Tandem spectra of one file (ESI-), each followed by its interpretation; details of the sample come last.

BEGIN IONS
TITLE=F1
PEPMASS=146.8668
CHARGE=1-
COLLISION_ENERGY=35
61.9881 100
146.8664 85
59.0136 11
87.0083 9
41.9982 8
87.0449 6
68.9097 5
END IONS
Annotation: Formula: undetermined. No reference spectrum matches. Observed at 8.9 min.

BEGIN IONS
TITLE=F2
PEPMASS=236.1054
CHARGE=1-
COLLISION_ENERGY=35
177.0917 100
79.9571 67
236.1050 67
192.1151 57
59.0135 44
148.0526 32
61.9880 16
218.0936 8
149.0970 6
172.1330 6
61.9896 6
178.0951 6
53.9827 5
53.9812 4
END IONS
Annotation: Precursor loses CO2 to 192.1151. Low-mass fragments fit 59.0135 C2H3O2-. Formula: undetermined. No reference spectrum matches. Observed at 6.2 min.

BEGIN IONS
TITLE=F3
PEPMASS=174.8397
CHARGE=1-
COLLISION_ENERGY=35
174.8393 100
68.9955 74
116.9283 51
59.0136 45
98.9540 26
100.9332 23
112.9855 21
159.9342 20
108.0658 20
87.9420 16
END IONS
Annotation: Reads as inorganic or metal-containing ion. (p = 0.65). Observed at 8.9 min.

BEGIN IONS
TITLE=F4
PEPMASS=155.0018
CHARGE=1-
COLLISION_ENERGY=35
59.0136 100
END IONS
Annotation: Tentative composition C3H7O5S-. This spectrum alone may not be enough to confirm it. (p = 0.84). Observed at 8.4 min.
Possible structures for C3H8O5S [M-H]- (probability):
- LLQ, O=S(=O)(O)CC(O)CO: 0.45
- 2,2-dihydroxypropane-1-sulfonic acid, CC(O)(O)CS(=O)(=O)O: 0.03
- not listed: 0.52
Assigned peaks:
- 59.0136: C2H3O2-

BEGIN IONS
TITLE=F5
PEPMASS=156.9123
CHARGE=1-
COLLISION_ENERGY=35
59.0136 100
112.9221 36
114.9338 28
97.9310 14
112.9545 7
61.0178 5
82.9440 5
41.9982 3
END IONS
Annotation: Precursor loses CO2 to 112.9221. Formula: undetermined. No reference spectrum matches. The spectrum may be mixed. Observed at 6.1 min.

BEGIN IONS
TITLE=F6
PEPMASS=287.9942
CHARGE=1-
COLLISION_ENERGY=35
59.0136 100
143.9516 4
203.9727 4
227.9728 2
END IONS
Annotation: Low-mass fragments fit 59.0136 C2H3O2-. Tentative formulas, best first: C8H8N3O5P2- (100% of fragment height). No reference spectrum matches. Observed at 8.5 min.

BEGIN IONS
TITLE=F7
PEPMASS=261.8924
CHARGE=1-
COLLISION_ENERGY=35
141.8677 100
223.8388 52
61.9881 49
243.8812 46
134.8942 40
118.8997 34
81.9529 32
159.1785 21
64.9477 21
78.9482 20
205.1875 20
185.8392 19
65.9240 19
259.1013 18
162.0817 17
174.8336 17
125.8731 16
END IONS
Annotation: Reads as inorganic or metal-containing ion. (p = 0.65). Observed at 8.9 min.

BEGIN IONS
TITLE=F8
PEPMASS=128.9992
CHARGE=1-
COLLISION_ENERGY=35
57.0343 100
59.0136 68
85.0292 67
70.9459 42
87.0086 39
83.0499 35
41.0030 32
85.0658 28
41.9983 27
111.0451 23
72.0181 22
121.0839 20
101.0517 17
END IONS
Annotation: Formula: undetermined. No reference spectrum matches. Observed at 9.1 min.

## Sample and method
Organism or sample type: Homo sapiens
Mass spectrometer: Thermo Orbitrap Fusion Lumos Tribrid
Preparation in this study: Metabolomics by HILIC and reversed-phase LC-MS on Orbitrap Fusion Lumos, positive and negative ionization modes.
Method: HILIC negative mode
Material: CAR-T cells
Treatment: rapamycin (mTOR inhibitor)
Health: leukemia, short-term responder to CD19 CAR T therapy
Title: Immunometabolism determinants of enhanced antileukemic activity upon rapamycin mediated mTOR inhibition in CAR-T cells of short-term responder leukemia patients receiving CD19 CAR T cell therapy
